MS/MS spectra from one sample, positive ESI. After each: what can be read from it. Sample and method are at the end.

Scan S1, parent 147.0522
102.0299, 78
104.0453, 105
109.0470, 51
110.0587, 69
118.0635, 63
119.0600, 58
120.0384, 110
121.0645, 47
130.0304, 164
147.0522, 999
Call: Ion formula probably C6H8N2NaO+. This scan alone may not settle the call. Observed at 93 s.

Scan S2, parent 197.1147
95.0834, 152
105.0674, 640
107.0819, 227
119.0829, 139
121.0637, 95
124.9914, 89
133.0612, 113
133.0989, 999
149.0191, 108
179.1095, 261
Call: Ion formula probably C9H18NaO3+. Observed at 176 s.

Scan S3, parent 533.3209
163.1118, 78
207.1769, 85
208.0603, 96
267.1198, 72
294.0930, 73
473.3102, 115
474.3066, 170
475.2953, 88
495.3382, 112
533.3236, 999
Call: Low-mass fragments fit 163.1118 C11H15O+. Observed at 444 s.

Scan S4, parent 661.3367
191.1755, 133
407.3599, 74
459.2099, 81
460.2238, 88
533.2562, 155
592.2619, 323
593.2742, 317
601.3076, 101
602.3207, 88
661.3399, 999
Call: Mass differences fit C5H8 to 593.2742. Observed at 522 s.

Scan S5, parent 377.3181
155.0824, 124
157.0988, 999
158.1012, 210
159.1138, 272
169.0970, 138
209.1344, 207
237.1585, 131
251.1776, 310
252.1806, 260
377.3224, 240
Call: Ion formula probably C28H41+. This scan alone may not settle the call. Some main peaks are unassigned, so the spectrum may be mixed. Observed at 533 s.

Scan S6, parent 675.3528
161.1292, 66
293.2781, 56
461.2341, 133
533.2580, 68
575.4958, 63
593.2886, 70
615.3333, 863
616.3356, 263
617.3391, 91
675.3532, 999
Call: Ion formula probably C41H47N4O5+. Observed at 536 s.
Annotated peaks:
- 675.3532 = precursor
- 615.3333 = C39H43N4O3+
- 593.2886 = C39H37N4O2+
- 533.2580 = C38H33N2O+
- 161.1292 = C7H17N2O2+

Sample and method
Organism or sample type: Atta texana
Acquired on: maXis
Method: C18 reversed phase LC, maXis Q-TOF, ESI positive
Extract: dichloromethane-methanol (2:1)
Material: fungus garden
Setting: fungus garden layer B
Study: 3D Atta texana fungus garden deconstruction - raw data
